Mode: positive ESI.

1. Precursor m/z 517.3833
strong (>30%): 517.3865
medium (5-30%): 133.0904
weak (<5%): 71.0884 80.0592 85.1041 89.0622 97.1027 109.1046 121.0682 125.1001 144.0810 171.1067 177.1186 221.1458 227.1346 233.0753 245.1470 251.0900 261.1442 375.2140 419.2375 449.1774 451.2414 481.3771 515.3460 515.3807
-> By mass alone: 144.0810 C10H10N+, 97.1027 C7H13+. Formula: undetermined. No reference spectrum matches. Observed at 428 s.

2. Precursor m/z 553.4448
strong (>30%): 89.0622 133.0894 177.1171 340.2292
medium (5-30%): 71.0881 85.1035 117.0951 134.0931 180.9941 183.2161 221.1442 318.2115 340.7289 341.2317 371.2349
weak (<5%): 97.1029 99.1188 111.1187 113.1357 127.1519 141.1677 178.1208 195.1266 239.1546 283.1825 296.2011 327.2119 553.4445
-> Ion formula probably C28H61N2O8+. Another ion of the same compound would help confirm this. Some main peaks are unassigned, so the spectrum may be mixed. Observed at 448 s.

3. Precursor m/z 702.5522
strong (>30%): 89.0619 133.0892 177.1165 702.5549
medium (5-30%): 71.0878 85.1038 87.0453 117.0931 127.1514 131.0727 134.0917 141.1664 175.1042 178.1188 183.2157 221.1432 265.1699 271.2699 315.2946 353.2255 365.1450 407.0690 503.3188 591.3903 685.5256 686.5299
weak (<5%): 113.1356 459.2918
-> Losses from the precursor: NH3 to 685.5256. By mass alone: 87.0453 C4H7O2+. Formula: undetermined. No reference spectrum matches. Observed at 454 s.

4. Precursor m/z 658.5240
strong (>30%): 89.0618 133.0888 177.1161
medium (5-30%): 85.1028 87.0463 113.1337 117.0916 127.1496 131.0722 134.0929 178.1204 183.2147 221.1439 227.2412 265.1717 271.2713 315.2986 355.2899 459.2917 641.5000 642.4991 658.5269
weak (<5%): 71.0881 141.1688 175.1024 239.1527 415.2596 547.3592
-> Ion formula probably C37H72NO8+. This spectrum alone may not be enough to confirm it. (p = 0.69). Observed at 455 s.
Assigned peaks: 658.5269 C37H72NO8+ (precursor); 642.4991 C36H68NO8+ (loss of CH4); 641.5000 C37H69O8+ (loss of NH3); 177.1161 C11H15NO+•; 127.1496 C9H19+; 117.0916 C6H13O2+; 113.1337 C8H17+; 85.1028 C6H13+

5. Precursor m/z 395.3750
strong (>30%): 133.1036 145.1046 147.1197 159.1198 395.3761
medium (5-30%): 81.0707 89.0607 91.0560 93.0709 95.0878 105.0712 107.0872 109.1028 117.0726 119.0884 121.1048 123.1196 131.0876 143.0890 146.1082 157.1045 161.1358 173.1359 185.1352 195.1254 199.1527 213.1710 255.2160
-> By mass alone: 109.1028 C8H13+, 107.0872 C8H11+, 105.0712 C8H9+, 93.0709 C7H9+, 89.0607 C4H9O2+, 81.0707 C6H9+. Possible markers: 89.0607 (polyethylene glycol unit). Formula: undetermined. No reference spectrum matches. Observed at 467 s.

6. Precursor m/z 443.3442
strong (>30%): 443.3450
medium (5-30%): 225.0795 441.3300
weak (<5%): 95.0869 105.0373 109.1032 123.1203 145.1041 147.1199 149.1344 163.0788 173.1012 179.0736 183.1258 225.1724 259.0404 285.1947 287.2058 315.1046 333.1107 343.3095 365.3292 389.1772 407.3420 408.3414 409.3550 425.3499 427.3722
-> Losses from the precursor: H2S to 409.3550. By mass alone: 149.1344 C11H17+, 95.0869 C7H11+. Formula: undetermined. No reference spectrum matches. Observed at 471 s.

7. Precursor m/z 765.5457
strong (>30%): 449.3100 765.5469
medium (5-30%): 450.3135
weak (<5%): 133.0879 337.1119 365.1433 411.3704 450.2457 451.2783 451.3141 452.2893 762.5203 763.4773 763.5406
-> Ion formula probably C42H79NaO8P+. Another ion of the same compound would help confirm this. Observed at 479 s.

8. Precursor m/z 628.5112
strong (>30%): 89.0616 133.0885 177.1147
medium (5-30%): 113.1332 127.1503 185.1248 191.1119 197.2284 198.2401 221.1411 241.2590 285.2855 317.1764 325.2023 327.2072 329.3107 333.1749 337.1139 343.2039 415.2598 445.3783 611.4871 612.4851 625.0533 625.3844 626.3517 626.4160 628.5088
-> Losses from the precursor: NH3 to 611.4871. By mass alone: 113.1332 C8H17+. Formula: undetermined. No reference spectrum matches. Observed at 481 s.

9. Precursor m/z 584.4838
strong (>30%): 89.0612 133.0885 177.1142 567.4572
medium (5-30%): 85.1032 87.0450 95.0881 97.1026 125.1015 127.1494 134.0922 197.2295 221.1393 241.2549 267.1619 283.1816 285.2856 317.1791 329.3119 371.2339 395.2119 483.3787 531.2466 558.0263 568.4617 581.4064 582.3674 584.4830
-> Losses from the precursor: NH3 to 567.4572. By mass alone: 127.1494 C9H19+, 97.1026 C7H13+, 89.0612 C4H9O2+, 87.0450 C4H7O2+. Possible markers: 89.0612 (polyethylene glycol unit). Formula: undetermined. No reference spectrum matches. Observed at 484 s.

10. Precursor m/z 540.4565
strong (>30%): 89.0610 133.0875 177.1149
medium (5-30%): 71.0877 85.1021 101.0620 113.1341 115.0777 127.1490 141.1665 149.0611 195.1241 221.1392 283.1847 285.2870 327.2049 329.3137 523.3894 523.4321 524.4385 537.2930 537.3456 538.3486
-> Losses from the precursor: NH3 to 523.4321. By mass alone: 127.1490 C9H19+, 113.1341 C8H17+, 89.0610 C4H9O2+, 85.1021 C6H13+. Possible markers: 89.0610 (polyethylene glycol unit). Formula: undetermined. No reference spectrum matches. Observed at 485 s.

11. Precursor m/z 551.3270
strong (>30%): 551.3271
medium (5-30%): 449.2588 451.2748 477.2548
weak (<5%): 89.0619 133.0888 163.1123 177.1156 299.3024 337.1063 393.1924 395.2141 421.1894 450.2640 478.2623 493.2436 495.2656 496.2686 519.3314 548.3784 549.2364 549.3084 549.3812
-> Ion formula probably C33H44FN2O4+. This scan alone may not settle the call. (p = 0.72). Observed at 506 s.
Assigned peaks: 551.3271 C33H44FN2O4+ (precursor); 495.2656 C29H36FN2O4+ (loss of C4H8); 478.2623 C29H35FN2O3+•; 477.2548 C29H34FN2O3+ (loss of C4H10O); 395.2141 C24H28FN2O2+
Structure candidates for C33H43FN2O4 [M+H]+, most likely first: Cc1nc2c(cc(C3CCC(C)(C)CC3)n2C)c(-c2cc(F)c3c(c2C)CCCO3)c1C(OC(C)(C)C)C(=O)O 0.27; not listed 0.73

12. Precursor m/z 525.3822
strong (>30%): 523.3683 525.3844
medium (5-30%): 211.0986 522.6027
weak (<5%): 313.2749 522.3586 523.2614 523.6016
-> Candidate ion formulas, none certain: C30H53O7+, score 0.18. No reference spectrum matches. Observed at 515 s.

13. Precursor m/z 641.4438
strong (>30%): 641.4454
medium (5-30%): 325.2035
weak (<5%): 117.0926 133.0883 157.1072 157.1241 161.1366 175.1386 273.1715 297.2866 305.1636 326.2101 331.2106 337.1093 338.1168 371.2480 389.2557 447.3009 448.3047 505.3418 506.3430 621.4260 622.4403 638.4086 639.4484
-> By mass alone: 157.1241 C9H17O2+, 117.0926 C6H13O2+. Formula: undetermined. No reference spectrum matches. Observed at 515 s.

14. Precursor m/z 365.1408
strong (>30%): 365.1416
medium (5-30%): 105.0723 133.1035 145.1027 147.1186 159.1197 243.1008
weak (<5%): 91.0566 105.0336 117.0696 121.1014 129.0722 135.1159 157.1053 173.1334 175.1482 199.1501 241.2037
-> By mass alone: 173.1334 C13H17+, 147.1186 C11H15+, 145.1027 C11H13+, 121.1014 C9H13+. Formula: undetermined. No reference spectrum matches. Observed at 524 s.

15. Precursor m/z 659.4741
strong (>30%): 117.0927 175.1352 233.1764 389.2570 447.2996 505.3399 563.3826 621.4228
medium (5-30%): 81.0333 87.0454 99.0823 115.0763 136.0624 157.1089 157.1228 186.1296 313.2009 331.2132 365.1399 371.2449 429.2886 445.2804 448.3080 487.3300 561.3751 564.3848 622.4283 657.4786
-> By mass alone: 117.0927 C6H13O2+, 87.0454 C4H7O2+. Formula: undetermined. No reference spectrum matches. Observed at 530 s.

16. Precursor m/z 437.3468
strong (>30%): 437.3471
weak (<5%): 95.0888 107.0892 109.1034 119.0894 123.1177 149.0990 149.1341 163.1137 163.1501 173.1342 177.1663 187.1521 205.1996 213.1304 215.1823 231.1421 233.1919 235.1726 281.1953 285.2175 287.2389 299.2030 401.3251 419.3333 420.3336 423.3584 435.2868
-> Ion formula probably C30H45O2+. This scan alone may not settle the call. Observed at 534 s.

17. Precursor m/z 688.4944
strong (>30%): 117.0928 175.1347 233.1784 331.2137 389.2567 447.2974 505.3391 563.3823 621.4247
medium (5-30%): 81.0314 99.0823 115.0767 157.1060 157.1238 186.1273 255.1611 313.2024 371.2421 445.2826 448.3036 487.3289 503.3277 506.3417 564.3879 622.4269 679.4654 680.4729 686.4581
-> By mass alone: 157.1238 C9H17O2+, 115.0767 C6H11O2+. Formula: undetermined. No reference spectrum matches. Observed at 541 s.

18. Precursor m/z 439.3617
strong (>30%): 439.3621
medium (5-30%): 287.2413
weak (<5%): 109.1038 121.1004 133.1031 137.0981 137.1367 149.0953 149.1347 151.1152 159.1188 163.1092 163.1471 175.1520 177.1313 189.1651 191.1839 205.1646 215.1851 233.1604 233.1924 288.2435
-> The ion is C30H47O2+. This scan alone may not settle the call. Observed at 547 s.

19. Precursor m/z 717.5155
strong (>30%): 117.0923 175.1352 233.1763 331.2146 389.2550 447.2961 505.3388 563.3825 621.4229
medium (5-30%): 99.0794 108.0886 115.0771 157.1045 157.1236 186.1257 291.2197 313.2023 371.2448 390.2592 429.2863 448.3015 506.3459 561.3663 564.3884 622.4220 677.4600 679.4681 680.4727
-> By mass alone: 157.1236 C9H17O2+, 117.0923 C6H13O2+, 115.0771 C6H11O2+. Formula: undetermined. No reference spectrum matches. Observed at 551 s.

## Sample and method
Organism: Homo sapiens
Instrument: maXis
Preparation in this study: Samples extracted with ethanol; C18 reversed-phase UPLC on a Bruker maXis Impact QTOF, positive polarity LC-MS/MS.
Method: C18 RP-UPLC maXis Impact positive mode
Clinical group: healthy late preterm infant
Material: oral cavity swab
Accession: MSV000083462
